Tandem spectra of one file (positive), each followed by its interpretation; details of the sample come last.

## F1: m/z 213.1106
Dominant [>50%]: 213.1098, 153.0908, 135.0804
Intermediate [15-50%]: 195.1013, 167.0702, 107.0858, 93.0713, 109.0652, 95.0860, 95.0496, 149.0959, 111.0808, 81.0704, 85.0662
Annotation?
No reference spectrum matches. Formula: undetermined. Neutral losses: H2O to 195.1013, C2H6O to 167.0702, C2H4O2 to 153.0908, CH2O2 + H2O to 149.0959. By mass alone: 135.0804 C9H11O+, 111.0808 C7H11O+, 109.0652 C7H9O+, 107.0858 C8H11+, 95.0860 C7H11+, 95.0496 C6H7O+. Elutes at 1.7 min.

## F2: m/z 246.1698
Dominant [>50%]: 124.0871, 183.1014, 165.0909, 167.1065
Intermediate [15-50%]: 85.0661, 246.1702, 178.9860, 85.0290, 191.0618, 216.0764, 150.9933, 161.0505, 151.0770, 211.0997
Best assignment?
Ion formula C12H24NO4+; adduct and structure open. This scan alone may not settle the call. Elutes at 1.5 min.

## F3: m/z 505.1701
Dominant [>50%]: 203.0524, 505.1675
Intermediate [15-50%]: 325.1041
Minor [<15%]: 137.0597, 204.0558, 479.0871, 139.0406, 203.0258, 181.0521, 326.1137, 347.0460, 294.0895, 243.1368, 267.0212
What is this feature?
[M+Na]+ of C23H30O11; a weak lead is Hovetrichoside A, COc1cc(C(CO)C(OC2OC(CO)C(O)C(O)C2O)c2ccc(O)c(OC)c2)ccc1O or something close to it. Class: Stilbenes. Elutes at 1.6 min.
Fragment ions: 137.0597 = C8H9O2+; 203.0524 = C6H12NaO6+; 325.1041 = C17H18NaO5+; 505.1675 = precursor
Structure candidates for C23H30O11 [M+Na]+, most likely first: Hovetrichoside A, COc1cc(C(CO)C(OC2OC(CO)C(O)C(O)C2O)c2ccc(O)c(OC)c2)ccc1O: 0.61; not listed: 0.39

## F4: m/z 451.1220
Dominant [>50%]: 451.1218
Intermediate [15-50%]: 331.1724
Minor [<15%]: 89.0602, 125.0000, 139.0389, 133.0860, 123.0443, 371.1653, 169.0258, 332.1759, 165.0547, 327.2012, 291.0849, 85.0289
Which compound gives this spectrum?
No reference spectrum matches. Formula: undetermined. Neutral losses: SO3 to 371.1653. By mass alone: 123.0443 C7H7O2+, 89.0602 C4H9O2+, 85.0289 C4H5O2+. Elutes at 1.6 min.

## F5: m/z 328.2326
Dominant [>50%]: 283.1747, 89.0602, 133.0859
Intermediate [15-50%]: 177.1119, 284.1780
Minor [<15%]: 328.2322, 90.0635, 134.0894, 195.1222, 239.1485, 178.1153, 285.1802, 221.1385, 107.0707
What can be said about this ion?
Tentatively CCOCCOCCOCCOCCOCCOCCO (C14H30O7, [M+NH4]+). Class: Organooxygen compounds. Elutes at 1.5 min.
Fragment ions: 89.0602 = C4H9O2+; 177.1119 = C8H17O4+; 195.1222 = C8H19O5+; 239.1485 = C10H23O6+ (loss of C4H11NO); 283.1747 = C12H27O7+ (loss of C2H7N); 328.2322 = precursor
Structure candidates for C14H30O7 [M+NH4]+, most likely first: CCOCCOCCOCCOCCOCCOCCO: 0.62; not listed: 0.38

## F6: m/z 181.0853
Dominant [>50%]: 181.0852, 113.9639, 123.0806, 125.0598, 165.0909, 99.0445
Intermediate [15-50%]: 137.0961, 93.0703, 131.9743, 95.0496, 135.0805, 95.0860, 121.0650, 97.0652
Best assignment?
Ion formula probably C10H13O3+. Elutes at 1.4 min.
Fragment ions: 93.0703 = C7H9+ (loss of C3H4O3); 95.0496 = C6H7O+ (loss of C4H6O2); 95.0860 = C7H11+ (loss of C3H2O3); 97.0652 = C6H9O+ (loss of C4H4O2); 99.0445 = C5H7O2+ (loss of C5H6O); 121.0650 = C8H9O+ (loss of C2H4O2); 123.0806 = C8H11O+ (loss of C2H2O2); 125.0598 = C7H9O2+ (loss of C3H4O); 135.0805 = C9H11O+ (loss of CH2O2); 137.0961 = C9H13O+ (loss of CO2); 181.0852 = precursor

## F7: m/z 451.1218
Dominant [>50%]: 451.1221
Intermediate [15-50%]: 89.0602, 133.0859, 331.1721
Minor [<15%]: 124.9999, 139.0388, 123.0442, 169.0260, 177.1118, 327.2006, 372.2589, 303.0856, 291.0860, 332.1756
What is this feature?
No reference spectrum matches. Formula: undetermined. By mass alone: 123.0442 C7H7O2+, 89.0602 C4H9O2+. Elutes at 1.5 min.

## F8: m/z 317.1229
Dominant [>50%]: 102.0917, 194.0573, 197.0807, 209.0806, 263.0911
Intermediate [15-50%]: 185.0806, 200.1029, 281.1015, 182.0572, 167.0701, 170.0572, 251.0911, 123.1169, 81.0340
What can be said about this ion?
Likely formula C14H20O8 ([M+H]+, ion C14H21O8+). Elutes at 1.8 min.
Fragment ions: 81.0340 = C5H5O+; 123.1169 = C9H15+; 167.0701 = C9H11O3+; 170.0572 = C8H10O4+•; 182.0572 = C9H10O4+•; 185.0806 = C9H13O4+; 194.0573 = C10H10O4+•; 197.0807 = C10H13O4+; 209.0806 = C11H13O4+; 251.0911 = C13H15O5+ (loss of CH6O3); 263.0911 = C14H15O5+ (loss of 3 H2O); 281.1015 = C14H17O6+ (loss of 2 H2O)

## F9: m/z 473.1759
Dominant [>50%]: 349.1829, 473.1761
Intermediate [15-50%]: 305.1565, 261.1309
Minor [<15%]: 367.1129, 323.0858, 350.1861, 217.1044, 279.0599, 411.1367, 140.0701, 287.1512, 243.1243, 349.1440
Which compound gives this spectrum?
Likely formula C16H35O12P ([M+Na]+, ion C16H35NaO12P+). Elutes at 1.4 min.
Fragment ions: 217.1044 = C8H18NaO5+; 261.1309 = C10H22NaO6+; 279.0599 = C8H17NaO7P+; 305.1565 = C12H26NaO7+; 323.0858 = C10H21NaO8P+; 349.1829 = C14H30NaO8+; 367.1129 = C12H25NaO9P+; 473.1761 = precursor
Structure candidates for C16H35O12P [M+Na]+, most likely first: O=P(O)(O)OCCOCCOCCOCCOCCOCCOCCOCCO (in silico): 0.14; not listed: 0.86

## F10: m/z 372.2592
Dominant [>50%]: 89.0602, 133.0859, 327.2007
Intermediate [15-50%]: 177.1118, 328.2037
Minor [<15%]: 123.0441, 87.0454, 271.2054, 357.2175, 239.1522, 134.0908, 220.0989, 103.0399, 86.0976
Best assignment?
Likely formula C16H34O8 ([M+NH4]+, ion C16H38NO8+). Elutes at 1.7 min.
Fragment ions: 89.0602 = C4H9O2+; 103.0399 = C4H7O3+; 123.0441 = C7H7O2+; 177.1118 = C8H17O4+; 327.2007 = C14H31O8+ (loss of C2H7N)
Structure candidates for C16H34O8 [M+NH4]+, most likely first: CCOCCOCCOCCOCCOCCOCCOCCO: 0.30; CCC(O)COCCOCCOCCOCCOCCOCCO: 0.05; not listed: 0.65

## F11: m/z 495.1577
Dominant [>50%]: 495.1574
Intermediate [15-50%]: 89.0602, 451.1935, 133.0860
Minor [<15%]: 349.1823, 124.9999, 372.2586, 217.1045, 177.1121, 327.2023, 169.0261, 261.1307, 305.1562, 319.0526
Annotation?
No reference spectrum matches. Formula: undetermined. By mass alone: 89.0602 C4H9O2+. Elutes at 1.4 min.

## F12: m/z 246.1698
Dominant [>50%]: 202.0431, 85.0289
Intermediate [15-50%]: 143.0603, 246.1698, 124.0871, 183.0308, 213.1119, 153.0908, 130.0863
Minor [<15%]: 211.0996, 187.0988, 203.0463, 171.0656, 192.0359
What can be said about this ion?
Ion formula C12H24NO4+; adduct and structure open. Some main peaks are unassigned, so the spectrum may be mixed. Elutes at 1.7 min.

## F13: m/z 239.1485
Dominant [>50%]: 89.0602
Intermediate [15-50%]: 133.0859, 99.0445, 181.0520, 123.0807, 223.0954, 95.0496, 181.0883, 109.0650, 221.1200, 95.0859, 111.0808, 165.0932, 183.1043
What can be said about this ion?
Ion formula probably C10H23O6+. Elutes at 1.6 min.

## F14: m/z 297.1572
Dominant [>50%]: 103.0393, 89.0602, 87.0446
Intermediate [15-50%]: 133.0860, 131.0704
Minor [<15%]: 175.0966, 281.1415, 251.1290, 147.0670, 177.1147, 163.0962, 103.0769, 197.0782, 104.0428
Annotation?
Probably not a sample metabolite as such: magnesium adduct ion, MgC17H23NO2+. Elutes at 1.5 min.

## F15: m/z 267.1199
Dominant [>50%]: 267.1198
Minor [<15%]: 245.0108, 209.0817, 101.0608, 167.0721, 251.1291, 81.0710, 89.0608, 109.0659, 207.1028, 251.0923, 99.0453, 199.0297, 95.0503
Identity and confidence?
Ion formula probably C12H20NaO5+. This scan alone may not settle the call. Elutes at 1.4 min.

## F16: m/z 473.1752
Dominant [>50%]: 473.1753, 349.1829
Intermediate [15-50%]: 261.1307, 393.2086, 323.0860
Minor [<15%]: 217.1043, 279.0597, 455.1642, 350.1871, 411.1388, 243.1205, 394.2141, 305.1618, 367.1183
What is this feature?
Likely formula C16H35O12P ([M+Na]+, ion C16H35NaO12P+). Elutes at 1.6 min.
Fragment ions: 217.1043 = C8H18NaO5+; 243.1205 = C10H20NaO5+; 261.1307 = C10H22NaO6+; 279.0597 = C8H17NaO7P+; 323.0860 = C10H21NaO8P+; 349.1829 = C14H30NaO8+; 393.2086 = C16H34NaO9+ (loss of HPO3); 411.1388 = C14H29NaO10P+ (loss of C2H6O2); 455.1642 = C16H33NaO11P+ (loss of H2O); 473.1753 = precursor
Structure candidates for C16H35O12P [M+Na]+, most likely first: O=P(O)(O)OCCOCCOCCOCCOCCOCCOCCOCCO (in silico): 0.14; not listed: 0.86

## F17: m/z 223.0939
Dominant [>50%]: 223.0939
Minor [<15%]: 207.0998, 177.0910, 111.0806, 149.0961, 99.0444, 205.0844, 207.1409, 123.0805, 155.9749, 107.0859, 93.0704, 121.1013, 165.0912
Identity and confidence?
Ion formula probably C10H16NaO4+. Elutes at 1.6 min.

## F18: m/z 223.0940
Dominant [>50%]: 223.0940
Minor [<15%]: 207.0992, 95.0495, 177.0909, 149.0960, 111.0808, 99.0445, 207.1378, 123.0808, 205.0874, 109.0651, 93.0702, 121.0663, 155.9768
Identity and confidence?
Ion formula probably C10H16NaO4+. Elutes at 1.5 min.

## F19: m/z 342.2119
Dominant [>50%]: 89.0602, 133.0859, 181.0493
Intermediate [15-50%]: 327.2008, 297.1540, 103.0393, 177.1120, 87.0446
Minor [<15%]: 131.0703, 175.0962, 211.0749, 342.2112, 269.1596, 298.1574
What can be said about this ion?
Ion formula probably C14H32NO8+. Elutes at 1.7 min.
Fragment ions: 87.0446 = C4H7O2+; 89.0602 = C4H9O2+; 103.0393 = C4H7O3+; 131.0703 = C6H11O3+; 175.0962 = C8H15O4+; 177.1120 = C8H17O4+; 181.0493 = C9H9O4+; 269.1596 = C11H25O7+ (loss of C3H7NO); 297.1540 = C12H25O8+ (loss of C2H7N); 342.2112 = precursor

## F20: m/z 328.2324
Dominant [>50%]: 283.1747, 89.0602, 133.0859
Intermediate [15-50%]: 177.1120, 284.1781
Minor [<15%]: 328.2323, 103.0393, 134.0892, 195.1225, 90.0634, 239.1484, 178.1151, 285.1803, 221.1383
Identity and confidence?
Tentatively CCOCCOCCOCCOCCOCCOCCO (C14H30O7, [M+NH4]+). Elutes at 1.6 min.
Fragment ions: 89.0602 = C4H9O2+; 103.0393 = C4H7O3+; 177.1120 = C8H17O4+; 283.1747 = C12H27O7+ (loss of C2H7N); 328.2323 = precursor
Structure candidates for C14H30O7 [M+NH4]+, most likely first: CCOCCOCCOCCOCCOCCOCCO: 0.62; not listed: 0.38

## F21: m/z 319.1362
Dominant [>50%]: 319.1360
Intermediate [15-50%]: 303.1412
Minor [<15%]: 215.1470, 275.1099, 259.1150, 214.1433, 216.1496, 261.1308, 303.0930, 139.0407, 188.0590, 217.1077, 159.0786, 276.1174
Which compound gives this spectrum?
Likely formula C12H24O8 ([M+Na]+, ion C12H24NaO8+). Elutes at 1.4 min.

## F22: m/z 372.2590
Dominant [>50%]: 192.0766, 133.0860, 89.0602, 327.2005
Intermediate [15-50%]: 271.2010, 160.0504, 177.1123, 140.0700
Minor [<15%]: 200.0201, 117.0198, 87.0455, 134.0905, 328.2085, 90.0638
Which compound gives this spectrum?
Ion formula C16H38NO8+; adduct and structure open. Class: Organooxygen compounds. This scan alone may not settle the call. Elutes at 1.4 min.
Fragment ions: 89.0602 = C4H9O2+; 177.1123 = C8H17O4+; 327.2005 = C14H31O8+ (loss of C2H7N)

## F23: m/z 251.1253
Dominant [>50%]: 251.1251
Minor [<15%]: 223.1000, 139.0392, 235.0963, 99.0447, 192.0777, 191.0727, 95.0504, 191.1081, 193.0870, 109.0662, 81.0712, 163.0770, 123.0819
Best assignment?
Ion formula probably C12H20NaO4+. This scan alone may not settle the call. Elutes at 1.7 min.

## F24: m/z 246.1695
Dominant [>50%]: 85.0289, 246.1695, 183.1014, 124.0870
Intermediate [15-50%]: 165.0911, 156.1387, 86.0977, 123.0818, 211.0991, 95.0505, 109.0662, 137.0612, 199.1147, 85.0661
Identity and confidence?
Ion formula C12H24NO4+; adduct and structure open. This scan alone may not settle the call. Elutes at 1.6 min.

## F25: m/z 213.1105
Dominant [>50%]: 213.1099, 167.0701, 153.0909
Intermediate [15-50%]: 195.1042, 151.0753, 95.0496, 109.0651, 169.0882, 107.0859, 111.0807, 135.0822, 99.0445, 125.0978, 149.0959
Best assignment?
Ion formula probably C9H18NaO4+. This spectrum alone may not be enough to confirm it. Elutes at 1.5 min.

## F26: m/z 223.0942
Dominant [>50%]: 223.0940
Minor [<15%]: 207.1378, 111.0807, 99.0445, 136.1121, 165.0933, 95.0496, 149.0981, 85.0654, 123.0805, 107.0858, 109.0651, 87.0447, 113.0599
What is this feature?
Ion formula probably C10H16NaO4+. Elutes at 1.8 min.
Fragment ions: 85.0654 = C5H9O+; 87.0447 = C4H7O2+; 95.0496 = C6H7O+; 99.0445 = C5H7O2+; 107.0858 = C8H11+; 109.0651 = C7H9O+; 111.0807 = C7H11O+; 113.0599 = C6H9O2+; 123.0805 = C8H11O+; 223.0940 = precursor

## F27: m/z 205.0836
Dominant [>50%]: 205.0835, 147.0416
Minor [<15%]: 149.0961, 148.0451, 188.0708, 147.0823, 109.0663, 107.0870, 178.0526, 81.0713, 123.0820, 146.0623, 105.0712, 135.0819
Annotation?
Ion formula probably C10H14NaO3+. This scan alone may not settle the call. Elutes at 1.4 min.
Fragment ions: 147.0416 = C7H8NaO2+ (loss of C3H6O); 205.0835 = precursor

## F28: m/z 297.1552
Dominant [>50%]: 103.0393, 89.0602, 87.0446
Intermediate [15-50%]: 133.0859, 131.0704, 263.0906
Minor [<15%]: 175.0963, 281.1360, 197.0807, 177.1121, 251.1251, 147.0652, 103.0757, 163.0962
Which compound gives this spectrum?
Probably not a sample metabolite as such: magnesium adduct ion, MgC17H23NO2+. Elutes at 1.7 min.

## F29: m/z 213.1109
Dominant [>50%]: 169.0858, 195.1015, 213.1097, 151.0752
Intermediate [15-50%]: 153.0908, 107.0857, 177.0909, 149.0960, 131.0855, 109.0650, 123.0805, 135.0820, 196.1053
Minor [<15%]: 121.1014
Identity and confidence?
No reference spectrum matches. Formula candidates: C11H17O4+, score 0.88. Under C11H17O4+: fragment formulas: 195.1015 C11H15O3+, 177.0909 C11H13O2+, 169.0858 C9H13O3+, 153.0908 C9H13O2+, 151.0752 C9H11O2+, 149.0960 C10H13O+, 131.0855 C10H11+, 123.0805 C8H11O+, 121.1014 C9H13+, 109.0650 C7H9O+, 107.0857 C8H11+. Neutral losses: H2O to 195.1015, 2 H2O to 177.0909, C2H4O2 to 153.0908, CH2O2 + H2O to 149.0960. Elutes at 1.4 min.

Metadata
Source given for the study: drinking fountain
MS platform: Q Exactive
Preparation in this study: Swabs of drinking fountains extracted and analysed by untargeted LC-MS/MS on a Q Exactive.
Material: drinking fountain swab
Setting: public drinking fountain
Dataset: Wide MS Course Human Habitat Group 5
Accession: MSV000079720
